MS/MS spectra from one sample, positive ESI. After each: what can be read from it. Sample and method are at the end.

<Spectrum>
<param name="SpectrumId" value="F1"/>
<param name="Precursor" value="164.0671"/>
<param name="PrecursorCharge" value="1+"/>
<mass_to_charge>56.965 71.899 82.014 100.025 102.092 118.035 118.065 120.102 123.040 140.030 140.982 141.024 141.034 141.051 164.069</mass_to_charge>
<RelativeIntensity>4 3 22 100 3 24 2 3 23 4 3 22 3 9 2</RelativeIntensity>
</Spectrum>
Probably not a sample metabolite as such: magnesium adduct ion, MgC6H10N3O+. Confidence 0.56. RT 5.3 min.

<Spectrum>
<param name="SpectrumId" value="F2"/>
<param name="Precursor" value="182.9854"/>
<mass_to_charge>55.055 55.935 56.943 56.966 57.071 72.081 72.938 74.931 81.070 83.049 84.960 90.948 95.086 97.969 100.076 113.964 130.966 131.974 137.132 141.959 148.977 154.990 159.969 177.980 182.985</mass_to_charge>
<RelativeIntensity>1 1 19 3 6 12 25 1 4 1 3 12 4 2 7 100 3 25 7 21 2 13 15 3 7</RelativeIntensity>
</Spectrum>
Reads as inorganic or metal-containing ion. Confidence 0.80. RT 5.0 min.

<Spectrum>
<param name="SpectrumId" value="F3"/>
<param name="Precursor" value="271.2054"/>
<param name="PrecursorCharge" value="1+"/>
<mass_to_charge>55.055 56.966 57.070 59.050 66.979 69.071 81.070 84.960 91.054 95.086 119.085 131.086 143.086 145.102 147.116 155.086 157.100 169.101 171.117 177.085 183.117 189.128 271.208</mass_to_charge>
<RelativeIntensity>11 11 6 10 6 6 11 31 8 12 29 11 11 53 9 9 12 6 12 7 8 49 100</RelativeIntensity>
<assignment>"C4H7+" "" "C4H9+" "C3H7O+" "" "C5H9+" "C6H9+ loss of C13H18O" "" "C7H7+ loss of C12H20O" "C7H11+ loss of C12H16O" "C9H11+ loss of C10H16O" "C10H11+ loss of C9H16O" "C11H11+ loss of C8H16O" "C11H13+ loss of C8H14O" "C11H15+ loss of C8H12O" "C12H11+ loss of C7H16O" "" "C13H13+ loss of C6H14O" "C13H15+ loss of C6H12O" "" "C14H15+ loss of C5H12O" "C13H17O+ loss of C6H10" "C19H27O+ (precursor)"</assignment>
</Spectrum>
Best ion formula, uncertain: C19H27O+. Confidence 0.78. RT 5.0 min.

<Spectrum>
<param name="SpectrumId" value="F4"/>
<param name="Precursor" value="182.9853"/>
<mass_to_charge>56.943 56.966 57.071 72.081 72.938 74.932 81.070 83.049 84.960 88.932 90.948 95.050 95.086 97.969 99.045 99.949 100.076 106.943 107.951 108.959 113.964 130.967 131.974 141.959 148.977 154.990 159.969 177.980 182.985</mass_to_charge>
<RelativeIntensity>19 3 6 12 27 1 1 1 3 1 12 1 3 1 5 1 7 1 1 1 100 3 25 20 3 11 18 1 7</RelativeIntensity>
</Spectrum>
Reads as inorganic or metal-containing ion. Confidence 0.80. RT 5.2 min.

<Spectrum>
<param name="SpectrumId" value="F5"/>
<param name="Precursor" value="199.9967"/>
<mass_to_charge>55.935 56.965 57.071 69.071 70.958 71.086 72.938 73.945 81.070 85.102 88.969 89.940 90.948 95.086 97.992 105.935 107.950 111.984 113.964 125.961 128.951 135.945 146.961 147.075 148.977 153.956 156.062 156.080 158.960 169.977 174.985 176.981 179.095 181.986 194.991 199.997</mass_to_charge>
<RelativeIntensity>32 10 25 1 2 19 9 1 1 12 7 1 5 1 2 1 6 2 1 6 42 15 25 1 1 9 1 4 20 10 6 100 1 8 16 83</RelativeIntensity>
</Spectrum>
Reads as inorganic or metal-containing ion. Confidence 0.80. RT 5.3 min.

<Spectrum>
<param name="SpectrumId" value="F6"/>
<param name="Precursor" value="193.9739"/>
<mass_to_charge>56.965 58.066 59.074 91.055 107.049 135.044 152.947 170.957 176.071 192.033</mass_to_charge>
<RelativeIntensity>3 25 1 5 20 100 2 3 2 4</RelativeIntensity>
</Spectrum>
No confident formula. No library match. RT 5.2 min.

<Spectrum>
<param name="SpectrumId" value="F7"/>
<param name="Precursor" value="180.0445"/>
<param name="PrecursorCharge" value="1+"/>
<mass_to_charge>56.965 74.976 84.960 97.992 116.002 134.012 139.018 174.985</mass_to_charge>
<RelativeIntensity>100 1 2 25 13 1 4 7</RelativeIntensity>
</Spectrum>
Probably not a sample metabolite as such: calcium adduct ion, CaC6H10N3O+. Confidence 0.59. RT 5.3 min.

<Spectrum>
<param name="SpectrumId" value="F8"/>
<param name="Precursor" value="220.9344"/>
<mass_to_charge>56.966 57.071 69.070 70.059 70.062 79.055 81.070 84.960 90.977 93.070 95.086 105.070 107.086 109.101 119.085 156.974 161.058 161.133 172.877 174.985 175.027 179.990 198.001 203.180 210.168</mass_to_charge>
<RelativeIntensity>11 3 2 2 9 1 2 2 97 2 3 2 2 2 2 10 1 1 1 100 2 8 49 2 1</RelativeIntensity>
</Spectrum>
Reads as inorganic or metal-containing ion. Confidence 0.80. RT 5.2 min.

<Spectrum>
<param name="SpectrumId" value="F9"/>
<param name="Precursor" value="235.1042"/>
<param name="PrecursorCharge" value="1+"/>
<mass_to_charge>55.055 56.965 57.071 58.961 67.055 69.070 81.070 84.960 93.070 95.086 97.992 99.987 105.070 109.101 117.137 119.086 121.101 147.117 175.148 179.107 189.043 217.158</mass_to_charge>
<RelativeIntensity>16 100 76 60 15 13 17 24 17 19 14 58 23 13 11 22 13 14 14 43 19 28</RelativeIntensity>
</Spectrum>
Fragments with one fitting formula: 109.101 C8H13+, 105.070 C8H9+, 95.086 C7H11+, 93.070 C7H9+, 81.070 C6H9+, 69.070 C5H9+, 67.055 C5H7+, 57.071 C4H9+, 55.055 C4H7+. No confident formula. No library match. RT 5.3 min.

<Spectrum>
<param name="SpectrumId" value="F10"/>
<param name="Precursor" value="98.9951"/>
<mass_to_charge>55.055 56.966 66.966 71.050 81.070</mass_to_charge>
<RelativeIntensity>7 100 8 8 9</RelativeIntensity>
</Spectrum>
Reads as inorganic or metal-containing ion. A better scan would help confirm this. Confidence 0.78. RT 5.2 min.

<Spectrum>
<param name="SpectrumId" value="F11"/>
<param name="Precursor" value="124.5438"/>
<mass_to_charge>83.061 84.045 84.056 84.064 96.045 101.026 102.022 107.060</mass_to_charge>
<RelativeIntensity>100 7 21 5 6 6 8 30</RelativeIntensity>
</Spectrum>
No confident formula. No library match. RT 5.3 min.

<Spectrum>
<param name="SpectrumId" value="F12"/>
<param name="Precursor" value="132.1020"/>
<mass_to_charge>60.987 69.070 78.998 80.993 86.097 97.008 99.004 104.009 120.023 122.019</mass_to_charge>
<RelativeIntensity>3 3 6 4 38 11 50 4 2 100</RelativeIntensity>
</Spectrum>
The ion is C6H14NO2+. Much of the strong signal is not assigned to this ion. RT 5.1 min.

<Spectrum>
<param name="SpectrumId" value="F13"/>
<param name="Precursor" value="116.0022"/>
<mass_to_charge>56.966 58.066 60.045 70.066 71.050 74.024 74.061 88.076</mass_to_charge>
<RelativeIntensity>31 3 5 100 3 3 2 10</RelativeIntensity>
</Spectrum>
No confident formula. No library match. RT 5.1 min.

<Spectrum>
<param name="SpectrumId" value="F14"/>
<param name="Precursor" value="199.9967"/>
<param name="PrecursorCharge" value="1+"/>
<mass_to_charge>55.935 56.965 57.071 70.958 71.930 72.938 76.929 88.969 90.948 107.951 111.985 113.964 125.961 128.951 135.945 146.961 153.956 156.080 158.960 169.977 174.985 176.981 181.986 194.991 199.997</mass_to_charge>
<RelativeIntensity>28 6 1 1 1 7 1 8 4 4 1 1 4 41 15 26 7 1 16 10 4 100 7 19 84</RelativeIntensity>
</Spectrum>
Reads as inorganic or metal-containing ion. Confidence 0.80. RT 5.1 min.

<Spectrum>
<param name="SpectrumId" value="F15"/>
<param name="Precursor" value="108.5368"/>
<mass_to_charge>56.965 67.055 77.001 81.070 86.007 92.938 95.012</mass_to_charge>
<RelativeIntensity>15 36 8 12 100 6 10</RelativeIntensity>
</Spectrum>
No confident formula. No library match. RT 5.1 min.

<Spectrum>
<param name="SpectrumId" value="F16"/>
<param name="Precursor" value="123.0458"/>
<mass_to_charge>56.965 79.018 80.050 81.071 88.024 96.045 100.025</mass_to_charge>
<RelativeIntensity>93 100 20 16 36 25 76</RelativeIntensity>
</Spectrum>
Fragments with one fitting formula: 79.018 C5H3O+. No confident formula. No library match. RT 5.1 min.

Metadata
MS platform: Q Exactive Plus
Material: backyard soil
State: CA
Method: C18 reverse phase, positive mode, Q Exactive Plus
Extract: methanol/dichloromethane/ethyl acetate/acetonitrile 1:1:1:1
Setting: city: Ladera Ranch
Dataset: Universtiy of Oklahoma USA soils 2019
